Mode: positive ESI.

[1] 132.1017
strong (>30%): 86.0967 [C5H12N+ (CH2O2 lost)] 132.1050
medium (5-30%): 97.4982 108.5178
weak (<5%): 121.9629
Identity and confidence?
[M+H]+ of C6H13NO2; a weak lead is Leucine, CC(C)CC(N)C(=O)O or something close to it. This scan alone may not settle the call. Confidence 0.64. tR 9.6 min.
Structure candidates for C6H13NO2 [M+H]+, most likely first: Leucine, CC(C)CC(N)C(=O)O (0.64); Isoleucine, CCC(C)C(N)C(=O)O (0.04); none of these (0.32)

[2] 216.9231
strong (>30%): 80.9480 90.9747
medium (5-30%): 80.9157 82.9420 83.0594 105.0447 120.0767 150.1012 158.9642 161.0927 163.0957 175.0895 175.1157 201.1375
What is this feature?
Probably not a sample metabolite as such: salt cluster ion, C2H2O4ClNa4+. Confidence 0.97. tR 9.9 min.

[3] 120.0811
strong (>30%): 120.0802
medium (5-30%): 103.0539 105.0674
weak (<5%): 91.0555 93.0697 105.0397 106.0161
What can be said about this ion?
Ion formula C8H10N+; adduct and structure open. This scan alone may not settle the call. tR 8.9 min.

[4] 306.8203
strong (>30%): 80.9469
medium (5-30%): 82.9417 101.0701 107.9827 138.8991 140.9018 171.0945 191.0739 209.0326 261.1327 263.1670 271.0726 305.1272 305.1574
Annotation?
Reads as inorganic or metal-containing ion. This scan alone may not settle the call. Confidence 0.78. tR 9.2 min.

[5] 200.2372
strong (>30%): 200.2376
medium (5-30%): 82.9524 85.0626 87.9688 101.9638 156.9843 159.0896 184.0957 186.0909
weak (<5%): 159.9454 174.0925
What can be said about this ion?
Best ion formula, uncertain: C13H30N+. tR 8.6 min.

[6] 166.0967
strong (>30%): 124.0869 [C6H10N3+ (C2H2O lost)] 166.0967 [C8H12N3O+ precursor]
medium (5-30%): 120.0805 125.0695 148.0887
weak (<5%): 84.0517 107.0551 108.0383 121.0843 122.0889 124.9023 126.0857 149.0284 149.0815
Which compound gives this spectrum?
C8H12N3O+; most likely C8H11N3O as [M+H]+. No structure assigned. This scan alone may not settle the call. Confidence 0.73. tR 8.2 min.

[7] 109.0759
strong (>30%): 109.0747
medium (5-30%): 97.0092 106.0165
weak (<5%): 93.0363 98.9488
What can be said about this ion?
Best ion formula, uncertain: C6H9N2+. This scan alone may not settle the call. tR 8.7 min.

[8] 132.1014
strong (>30%): 86.0962 [C5H12N+ (CH2O2 lost)] 132.1023 [C6H14NO2+ precursor]
medium (5-30%): 87.0990 98.0063 107.0128 111.0247 115.9643 123.9648
weak (<5%): 90.0909 [C4H12NO+ (C2H2O lost)] 115.0763
Annotation?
[M+H]+ of C6H13NO2; a weak lead is Leucine, CC(C)CC(N)C(=O)O or something close to it. Likely class: Carboxylic acids and derivatives. This scan alone may not settle the call. Confidence 0.60. tR 8.0 min.
Structure candidates for C6H13NO2 [M+H]+, most likely first: Leucine, CC(C)CC(N)C(=O)O (0.60); Isoleucine, CCC(C)C(N)C(=O)O (0.05); none of these (0.35)

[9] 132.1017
strong (>30%): 86.0963 [C5H12N+ (CH2O2 lost)] 132.1013 [C6H14NO2+ precursor]
medium (5-30%): 87.1043 97.0100 106.0115 121.9652
weak (<5%): 86.0077
Identity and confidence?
[M+H]+ of C6H13NO2; a weak lead is Leucine, CC(C)CC(N)C(=O)O or something close to it. Confidence 0.52. tR 8.6 min.
Structure candidates for C6H13NO2 [M+H]+, most likely first: Leucine, CC(C)CC(N)C(=O)O (0.52); Isoleucine, CCC(C)C(N)C(=O)O (0.07); none of these (0.41)

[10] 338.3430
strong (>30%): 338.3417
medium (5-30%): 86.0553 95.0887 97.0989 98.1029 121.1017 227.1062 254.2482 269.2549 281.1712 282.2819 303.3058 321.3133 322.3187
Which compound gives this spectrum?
Best ion formula, uncertain: C22H44NO+. tR 7.9 min.

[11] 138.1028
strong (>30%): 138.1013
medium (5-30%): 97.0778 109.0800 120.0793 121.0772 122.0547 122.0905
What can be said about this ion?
Best ion formula, uncertain: C7H12N3+. tR 8.9 min.

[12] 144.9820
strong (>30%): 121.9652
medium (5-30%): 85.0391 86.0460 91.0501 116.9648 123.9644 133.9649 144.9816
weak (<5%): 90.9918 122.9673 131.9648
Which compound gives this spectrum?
Reads as inorganic or metal-containing ion. Confidence 0.80. tR 8.8 min.

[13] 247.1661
strong (>30%): 124.0877
medium (5-30%): 80.9463 83.0582 107.0626 125.0921 148.0874 [C10H12O+•] 163.9624 165.1161 178.0968 181.9758 188.1186 189.1076 206.1390 [C9H20NO4+ (C2H3N lost)] 247.1669 [C11H23N2O4+ precursor]
What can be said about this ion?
Best ion formula, uncertain: C11H23N2O4+. Confidence 0.79. tR 9.5 min.

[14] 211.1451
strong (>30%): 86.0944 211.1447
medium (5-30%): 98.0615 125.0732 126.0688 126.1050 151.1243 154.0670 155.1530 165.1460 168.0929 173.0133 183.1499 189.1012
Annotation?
Ion formula C11H19N2O2+; adduct and structure open. This scan alone may not settle the call. tR 7.6 min.

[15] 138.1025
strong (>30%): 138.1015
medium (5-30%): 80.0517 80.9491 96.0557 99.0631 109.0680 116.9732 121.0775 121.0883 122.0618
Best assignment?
C7H12N3+; most likely C7H11N3 as [M+H]+. No structure assigned. tR 9.4 min.

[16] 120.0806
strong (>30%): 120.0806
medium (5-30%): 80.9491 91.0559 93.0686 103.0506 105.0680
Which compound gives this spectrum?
Best ion formula, uncertain: C8H10N+. This scan alone may not settle the call. tR 9.5 min.

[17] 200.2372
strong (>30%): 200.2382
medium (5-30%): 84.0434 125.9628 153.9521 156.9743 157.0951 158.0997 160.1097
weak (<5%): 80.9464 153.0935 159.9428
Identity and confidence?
Best ion formula, uncertain: C13H30N+. tR 8.0 min.

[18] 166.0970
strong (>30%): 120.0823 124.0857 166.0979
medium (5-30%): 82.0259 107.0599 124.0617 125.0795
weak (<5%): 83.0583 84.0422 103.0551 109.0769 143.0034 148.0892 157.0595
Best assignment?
Best ion formula, uncertain: C8H12N3O+. This scan alone may not settle the call. tR 7.7 min.

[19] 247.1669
strong (>30%): 124.0860 [C6H10N3+]
medium (5-30%): 124.0647 136.0703 148.0867 [C8H10N3+ (C4H9N3 lost)] 150.0469 162.9088 189.1136 [C10H13N4+ (C2H6N2 lost)] 189.1391 201.1013 202.1341 247.1638 [C12H19N6+ precursor]
weak (<5%): 106.0892 107.0539 161.0959
What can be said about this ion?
Ion formula C12H19N6+; adduct and structure open. This scan alone may not settle the call. Confidence 0.97. tR 7.9 min.

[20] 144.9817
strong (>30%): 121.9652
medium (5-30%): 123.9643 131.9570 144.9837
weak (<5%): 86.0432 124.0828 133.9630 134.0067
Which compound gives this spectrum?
Reads as inorganic or metal-containing ion. Confidence 0.80. tR 9.5 min.

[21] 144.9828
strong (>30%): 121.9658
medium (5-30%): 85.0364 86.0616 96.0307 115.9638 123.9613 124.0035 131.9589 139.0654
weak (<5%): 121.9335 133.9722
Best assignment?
Reads as inorganic or metal-containing ion. Confidence 0.80. tR 8.3 min.

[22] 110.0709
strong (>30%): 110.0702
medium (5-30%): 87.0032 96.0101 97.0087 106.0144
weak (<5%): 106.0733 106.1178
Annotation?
Ion formula C5H8N3+; adduct and structure open. This scan alone may not settle the call. tR 8.3 min.

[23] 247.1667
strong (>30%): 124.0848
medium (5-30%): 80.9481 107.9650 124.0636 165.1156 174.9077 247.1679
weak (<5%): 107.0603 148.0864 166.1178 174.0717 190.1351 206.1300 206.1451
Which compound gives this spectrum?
Best ion formula, uncertain: C12H19N6+. This scan alone may not settle the call. Some main peaks are unassigned, so the spectrum may be mixed. tR 9.0 min.

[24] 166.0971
strong (>30%): 124.0860 [C6H10N3+ (C2H2O lost)] 166.0970 [C8H12N3O+ precursor]
medium (5-30%): 120.0801 125.0877
weak (<5%): 84.0397 97.0557 105.0447 108.0299 121.0862 123.0927 124.1097 148.0867 [C8H10N3+ (H2O lost)] 149.0231 164.0912
Which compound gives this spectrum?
C8H12N3O+; most likely C8H11N3O as [M+H]+. No structure assigned. This scan alone may not settle the call. Confidence 0.85. tR 8.8 min.
Structure candidates for C8H11N3O [M+H]+, most likely first: N-(2,5-dimethylpyrimidin-4-yl)acetamide, CC(=O)Nc1nc(C)ncc1C (in silico) (0.07); N-(4,6-dimethylpyrimidin-2-yl)acetamide, CC(=O)Nc1nc(C)cc(C)n1 (0.03); none of these (0.90)

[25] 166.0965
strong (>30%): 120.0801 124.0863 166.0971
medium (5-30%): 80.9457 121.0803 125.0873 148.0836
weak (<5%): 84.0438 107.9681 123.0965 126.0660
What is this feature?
Mass differences fit C2H2O to 124.0863. Small ions: 124.0863 C6H10N3+, 120.0801 C8H10N+. tR 9.8 min.

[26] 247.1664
strong (>30%): 124.0863 [C6H10N3+]
medium (5-30%): 125.0887 148.0846 165.1103 247.1700
weak (<5%): 117.0544 121.0427 122.0747 131.0457 137.0700 188.0807 206.1377 207.1155 229.1106
Best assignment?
Ion formula C12H19N6+; adduct and structure open. This scan alone may not settle the call. Confidence 0.98. tR 8.4 min.

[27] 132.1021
strong (>30%): 86.0964 [C5H12N+ (CH2O2 lost)]
medium (5-30%): 87.0440 [C4H7O2+ (C2H7N lost)] 87.0995 111.0205 115.0759 [C6H11O2+ (NH3 lost)] 122.9686 132.1022 [C6H14NO2+ precursor]
Best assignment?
[M+H]+ of C6H13NO2; a weak lead is Leucine, CC(C)CC(N)C(=O)O or something close to it. Likely class: Carboxylic acids and derivatives. Confidence 0.63. tR 9.1 min.
Structure candidates for C6H13NO2 [M+H]+, most likely first: Leucine, CC(C)CC(N)C(=O)O (0.63); Isoleucine, CCC(C)C(N)C(=O)O (0.06); none of these (0.31)

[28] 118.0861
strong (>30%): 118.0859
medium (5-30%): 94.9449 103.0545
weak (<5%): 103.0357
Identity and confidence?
Ion formula C5H12NO2+; adduct and structure open. tR 9.0 min.

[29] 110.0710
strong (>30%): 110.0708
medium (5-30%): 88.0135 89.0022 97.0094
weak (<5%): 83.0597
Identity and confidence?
Best ion formula, uncertain: C5H8N3+. This scan alone may not settle the call. tR 8.7 min.

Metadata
Source: Escherichia coli
Mass spectrometer: maXis 4G
Preparation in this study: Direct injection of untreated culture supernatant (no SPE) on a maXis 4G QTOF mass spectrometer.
Material: culture supernatant
Extract: untreated, no SPE
Method: direct injection, maXis 4G
Setting: American Gut bloom isolates
Study: AMG Bloom Attack untreated supernatant
Keywords: bloom, bacteria, cultures
